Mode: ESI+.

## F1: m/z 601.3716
strong (>30%): 601.371 [C33H54NaO8+ (precursor)] 425.339 [C27H46NaO2+] 199.021 [C6H8NaO6+]
medium (5-30%): 315.161 314.158 313.154 217.032 [C6H10NaO7+] 163.000 [C6H4NaO4+]
weak (<5%): 181.011 [C6H6NaO5+]
Call: Ion C33H54NaO8+, likely [M+Na]+ of C33H54O8; structure open. This scan alone may not settle the call. Estimated probability 0.80. It comes off at 3.0 min.
Chance of each structure for C33H54O8 [M+Na]+: 11% CC(C)CC(=O)CC(C)C1CCC2C3CCC4CC(OC5OC(C(=O)O)C(O)C(O)C5O)CCC4(C)C3CCC12C; 89% none of these

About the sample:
Source: Mus musculus
Instrument: Q Exactive
Study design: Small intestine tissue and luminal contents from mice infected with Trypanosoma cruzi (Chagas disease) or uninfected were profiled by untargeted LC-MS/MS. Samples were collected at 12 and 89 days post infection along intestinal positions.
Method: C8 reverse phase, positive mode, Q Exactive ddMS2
Time: 89 days post infection
Treatment: uninfected control
Material: small intestine contents
Project: Mice GIMap Small-Intestine Positive
